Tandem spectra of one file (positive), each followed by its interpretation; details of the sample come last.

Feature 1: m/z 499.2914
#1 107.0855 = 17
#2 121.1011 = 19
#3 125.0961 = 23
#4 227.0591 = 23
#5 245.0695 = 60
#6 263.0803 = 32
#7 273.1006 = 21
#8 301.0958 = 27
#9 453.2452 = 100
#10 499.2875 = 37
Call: By mass alone: 107.0855 C8H11+. Retention time: 313 s.

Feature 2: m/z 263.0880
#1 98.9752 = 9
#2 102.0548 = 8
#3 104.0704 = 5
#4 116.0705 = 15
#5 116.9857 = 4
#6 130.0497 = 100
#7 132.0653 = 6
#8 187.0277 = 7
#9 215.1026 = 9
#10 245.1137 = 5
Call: Ion formula probably C12H16NaO5+. Another ion of the same compound would help confirm this. Some main peaks are unassigned, so the spectrum may be mixed. Retention time: 25 s.

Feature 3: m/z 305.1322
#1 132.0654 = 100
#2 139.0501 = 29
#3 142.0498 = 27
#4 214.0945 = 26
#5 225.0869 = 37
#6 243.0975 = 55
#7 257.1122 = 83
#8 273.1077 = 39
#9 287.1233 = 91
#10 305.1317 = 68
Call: By mass alone: 142.0498 C6H8NO3+, 139.0501 C6H7N2O2+, 132.0654 C5H10NO3+. Retention time: 23 s.

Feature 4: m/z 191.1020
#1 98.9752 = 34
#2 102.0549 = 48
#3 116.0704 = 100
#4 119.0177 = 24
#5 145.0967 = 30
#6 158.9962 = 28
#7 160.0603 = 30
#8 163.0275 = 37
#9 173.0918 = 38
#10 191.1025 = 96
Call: Peaks explained: 173.0918 C7H13N2O3+, 145.0967 C6H13N2O2+, 116.0704 C5H10NO2+, 102.0549 C4H8NO2+. Ion C7H15N2O4+, likely [M+H]+ of C7H14N2O4; structure open. Class: Carboxylic acids and derivatives. Retention time: 23 s.

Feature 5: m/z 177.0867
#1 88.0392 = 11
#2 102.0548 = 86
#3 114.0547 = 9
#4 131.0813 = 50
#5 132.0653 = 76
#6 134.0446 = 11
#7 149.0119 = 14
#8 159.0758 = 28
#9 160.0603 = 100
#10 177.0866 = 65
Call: Peaks explained: 160.0603 C6H10NO4+, 159.0758 C6H11N2O3+, 134.0446 C4H8NO4+, 132.0653 C5H10NO3+, 131.0813 C5H11N2O2+, 102.0548 C4H8NO2+. Likely 2-[2-aminoethyl(carboxymethyl)amino]acetic acid, NCCN(CC(=O)O)CC(=O)O (C6H12N2O4, [M+H]+). Retention time: 21 s.
Candidates for C6H12N2O4 [M+H]+, with the chance of each: 2-[2-aminoethyl(carboxymethyl)amino]acetic acid, NCCN(CC(=O)O)CC(=O)O, p=0.70; Ethylenediaminediacetic acid, O=C(O)CNCCNCC(=O)O, p=0.04; other, p=0.26

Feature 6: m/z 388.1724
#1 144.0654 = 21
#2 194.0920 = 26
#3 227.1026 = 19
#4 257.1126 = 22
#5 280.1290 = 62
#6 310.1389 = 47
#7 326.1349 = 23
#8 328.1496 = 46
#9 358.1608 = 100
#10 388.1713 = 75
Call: Ranked ion formulas (unconfirmed): C16H26N3O8+ 0.11. Mass differences fit CH2O to 358.1608. By mass alone: 144.0654 C6H10NO3+. Retention time: 27 s.

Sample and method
Species named by the depositors: Homo sapiens
Instrument: Q Exactive
Setting: house
Material: surface swab
Extract: ethanol
Dataset: Homechem LCMS data
Accession: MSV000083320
